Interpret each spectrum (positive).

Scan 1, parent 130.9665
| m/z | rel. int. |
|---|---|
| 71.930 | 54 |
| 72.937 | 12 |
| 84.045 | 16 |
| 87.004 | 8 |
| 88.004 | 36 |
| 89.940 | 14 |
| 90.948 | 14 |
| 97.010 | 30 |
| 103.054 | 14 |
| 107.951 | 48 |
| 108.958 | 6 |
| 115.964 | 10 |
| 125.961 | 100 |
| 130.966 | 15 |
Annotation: Reads as iron adduct ion (FeC2H5NO2+). Observed at 8.8 min.

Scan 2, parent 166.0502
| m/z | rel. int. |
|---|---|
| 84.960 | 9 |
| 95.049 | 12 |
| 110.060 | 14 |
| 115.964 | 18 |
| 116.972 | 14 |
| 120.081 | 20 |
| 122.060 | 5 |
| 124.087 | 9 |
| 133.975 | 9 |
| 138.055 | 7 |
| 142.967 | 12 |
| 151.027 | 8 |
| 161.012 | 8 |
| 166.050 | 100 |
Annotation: C8H8NO3+; most likely C8H7NO3 as [M+H]+. No structure assigned. Observed at 8.9 min.

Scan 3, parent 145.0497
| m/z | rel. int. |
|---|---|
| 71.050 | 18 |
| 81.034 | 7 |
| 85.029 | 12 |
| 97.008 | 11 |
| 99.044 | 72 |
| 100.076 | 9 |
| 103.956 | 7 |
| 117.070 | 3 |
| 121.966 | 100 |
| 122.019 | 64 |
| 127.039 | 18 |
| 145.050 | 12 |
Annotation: The ion is C6H9O4+. A better scan would help confirm this. Much of the strong signal is not assigned to this ion. Observed at 8.9 min.

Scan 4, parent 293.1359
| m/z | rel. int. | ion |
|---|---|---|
| 93.070 | 2 | C7H9+ |
| 95.085 | 2 | C7H11+ |
| 107.086 | 3 | C8H11+ |
| 123.081 | 10 | C8H11O+ |
| 125.108 | 2 |  |
| 132.066 | 2 |  |
| 147.045 | 3 | C9H7O2+ |
| 205.084 | 6 | C10H14NaO3+ (loss of C4H8O2) |
| 205.121 | 2 | C11H18NaO2+ (loss of C3H4O3) |
| 235.095 | 9 | C11H16NaO4+ (loss of C3H6O) |
| 275.125 | 6 | C14H20NaO4+ (loss of H2O) |
| 275.163 | 2 |  |
| 275.200 | 2 |  |
| 293.136 | 100 | C14H22NaO5+ precursor |
Annotation: Tentative composition C14H22NaO5+. Observed at 9.2 min.

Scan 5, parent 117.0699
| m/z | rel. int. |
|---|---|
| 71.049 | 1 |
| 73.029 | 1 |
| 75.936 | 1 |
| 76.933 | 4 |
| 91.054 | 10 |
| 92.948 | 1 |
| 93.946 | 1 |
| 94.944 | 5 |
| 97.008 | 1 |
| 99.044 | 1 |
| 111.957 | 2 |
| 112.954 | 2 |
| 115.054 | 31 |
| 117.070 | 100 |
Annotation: The ion is C9H9+. Observed at 9.1 min.

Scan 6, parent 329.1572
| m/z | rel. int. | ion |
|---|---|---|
| 80.023 | 8 |  |
| 95.047 | 6 | C4H8NaO+ |
| 96.996 | 3 |  |
| 121.063 | 3 | C6H10NaO+ |
| 123.042 | 28 | C5H8NaO2+ |
| 125.021 | 3 | C4H6NaO3+ |
| 137.057 | 20 | C6H10NaO2+ |
| 138.065 | 4 |  |
| 181.084 | 21 | C8H14NaO3+ |
| 183.062 | 20 | C7H12NaO4+ |
| 197.079 | 14 | C8H14NaO4+ |
| 197.116 | 3 | C9H18NaO3+ |
| 255.120 | 35 | C11H20NaO5+ (loss of C3H6O2) |
| 329.157 | 100 | C14H26NaO7+ precursor |
Annotation: C14H26NaO7+; most likely C14H26O7 as [M+Na]+. No structure assigned. Observed at 8.9 min.

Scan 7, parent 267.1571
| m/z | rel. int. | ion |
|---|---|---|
| 81.034 | 1 | C5H5O+ |
| 81.070 | 2 | C6H9+ |
| 105.070 | 2 | C8H9+ |
| 109.064 | 2 | C7H9O+ |
| 123.081 | 5 | C8H11O+ |
| 169.047 | 6 | C6H10NaO4+ (loss of C7H14) |
| 192.912 | 5 |  |
| 202.896 | 2 |  |
| 209.079 | 8 | C9H14NaO4+ (loss of C4H10) |
| 210.922 | 6 |  |
| 220.906 | 10 |  |
| 249.110 | 2 |  |
| 249.148 | 2 |  |
| 267.157 | 100 | C13H24NaO4+ precursor |
Annotation: C13H24NaO4+; most likely C13H24O4 as [M+Na]+. No structure assigned. Observed at 8.9 min.
Structure candidates for C13H24O4 [M+Na]+, most likely first: Brassylic acid, O=C(O)CCCCCCCCCCCC(=O)O, p=0.08 | 6-heptoxy-6-oxohexanoic acid, CCCCCCCOC(=O)CCCCC(=O)O, p=0.04 | none of these, p=0.88

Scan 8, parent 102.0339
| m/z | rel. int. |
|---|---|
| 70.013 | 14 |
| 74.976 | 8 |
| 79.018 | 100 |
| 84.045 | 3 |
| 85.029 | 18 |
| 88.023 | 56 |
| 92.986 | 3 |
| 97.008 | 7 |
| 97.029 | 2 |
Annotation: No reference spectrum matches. Formula: undetermined. Observed at 9.1 min.

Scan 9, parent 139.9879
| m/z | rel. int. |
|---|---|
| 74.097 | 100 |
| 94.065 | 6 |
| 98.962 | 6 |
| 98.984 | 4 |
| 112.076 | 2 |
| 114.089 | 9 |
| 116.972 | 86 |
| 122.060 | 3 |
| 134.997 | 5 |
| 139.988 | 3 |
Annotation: Likely inorganic or metal-containing ion. A better scan would help confirm this. Observed at 8.9 min.

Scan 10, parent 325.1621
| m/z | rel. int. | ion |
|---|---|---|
| 97.065 | 2 | C6H9O+ |
| 123.042 | 5 | C5H8NaO2+ |
| 123.081 | 2 | C8H11O+ |
| 139.037 | 4 | C5H8NaO3+ |
| 163.074 | 2 | C8H12NaO2+ |
| 179.069 | 2 | C8H12NaO3+ |
| 193.084 | 2 | C9H14NaO3+ |
| 197.079 | 10 | C8H14NaO4+ |
| 251.090 | 2 | C11H16NaO5+ (loss of C4H10O) |
| 265.141 | 4 | C13H22NaO4+ (loss of C2H4O2) |
| 267.122 | 3 |  |
| 307.150 | 6 | C15H24NaO5+ (loss of H2O) |
| 308.329 | 7 |  |
| 325.162 | 100 | C15H26NaO6+ precursor |
Annotation: C15H26NaO6+; most likely C15H26O6 as [M+Na]+. No structure assigned. Observed at 9.2 min.

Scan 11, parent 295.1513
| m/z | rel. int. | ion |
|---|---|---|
| 81.070 | 2 | C6H9+ |
| 93.070 | 2 | C7H9+ |
| 95.086 | 1 | C7H11+ |
| 103.076 | 2 | C5H11O2+ |
| 117.070 | 2 | C9H9+ |
| 123.042 | 2 | C5H8NaO2+ |
| 123.080 | 1 | C8H11O+ |
| 179.068 | 2 | C8H12NaO3+ |
| 195.100 | 2 | C9H16NaO3+ |
| 207.099 | 4 | C10H16NaO3+ (loss of C4H8O2) |
| 237.110 | 15 | C11H18NaO4+ (loss of C3H6O) |
| 249.110 | 1 | C12H18NaO4+ (loss of C2H6O) |
| 277.141 | 2 | C14H22NaO4+ (loss of H2O) |
| 295.151 | 100 | C14H24NaO5+ precursor |
Annotation: Tentative composition C14H24NaO5+. Observed at 8.8 min.

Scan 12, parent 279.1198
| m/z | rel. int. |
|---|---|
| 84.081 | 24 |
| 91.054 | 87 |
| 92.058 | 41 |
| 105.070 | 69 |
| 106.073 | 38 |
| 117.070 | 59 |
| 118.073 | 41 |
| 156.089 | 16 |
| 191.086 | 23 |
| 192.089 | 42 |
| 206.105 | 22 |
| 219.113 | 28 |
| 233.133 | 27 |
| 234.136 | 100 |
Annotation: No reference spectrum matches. Formula: undetermined. Low-mass fragments fit 117.070 C9H9+, 105.070 C8H9+, 91.054 C7H7+, 84.081 C5H10N+. Observed at 9.0 min.

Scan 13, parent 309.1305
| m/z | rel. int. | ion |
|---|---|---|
| 81.070 | 3 | C6H9+ |
| 117.091 | 30 | C6H13O2+ |
| 123.043 | 3 | C5H8NaO2+ |
| 123.081 | 6 | C8H11O+ |
| 125.021 | 3 | C4H6NaO3+ |
| 175.134 | 6 | C9H19O3+ |
| 193.085 | 3 |  |
| 221.151 | 6 | C12H22NaO2+ (loss of C2O4) |
| 245.070 | 6 |  |
| 249.110 | 7 | C12H18NaO4+ (loss of C2H4O2) |
| 251.089 | 22 | C11H16NaO5+ (loss of C3H6O) |
| 251.126 | 9 | C12H20NaO4+ (loss of C2H2O2) |
| 263.079 | 3 |  |
| 309.131 | 100 | C14H22NaO6+ precursor |
Annotation: Tentative composition C14H22NaO6+. A better scan would help confirm this. Observed at 9.1 min.

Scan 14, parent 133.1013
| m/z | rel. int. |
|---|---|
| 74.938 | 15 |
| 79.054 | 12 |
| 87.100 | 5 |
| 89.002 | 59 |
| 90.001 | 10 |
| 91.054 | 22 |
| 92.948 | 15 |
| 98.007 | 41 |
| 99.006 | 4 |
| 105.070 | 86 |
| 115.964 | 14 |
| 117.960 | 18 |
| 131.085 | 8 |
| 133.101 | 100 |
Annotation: The ion is C10H13+. Observed at 9.1 min.

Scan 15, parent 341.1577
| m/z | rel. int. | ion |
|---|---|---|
| 97.065 | 4 | C6H9O+ |
| 101.059 | 2 | C5H9O2+ |
| 121.101 | 3 | C9H13+ |
| 123.042 | 9 | C5H8NaO2+ |
| 139.073 | 2 | C6H12NaO2+ |
| 161.060 | 2 | C10H9O2+ |
| 181.084 | 17 | C8H14NaO3+ |
| 183.063 | 20 | C7H12NaO4+ |
| 197.079 | 7 | C8H14NaO4+ |
| 197.115 | 6 | C9H18NaO3+ |
| 209.079 | 45 | C9H14NaO4+ |
| 253.142 | 11 | C12H22NaO4+ (loss of C3H4O3) |
| 253.178 | 3 | C13H26NaO3+ (loss of C2O4) |
| 341.157 | 100 | C15H26NaO7+ precursor |
Annotation: Tentative composition C15H26NaO7+. Observed at 8.9 min.

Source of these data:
MS platform: Q Exactive
Run type: blank
Method: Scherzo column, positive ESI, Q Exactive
Dataset: Tomato Endophyte Positive Mode
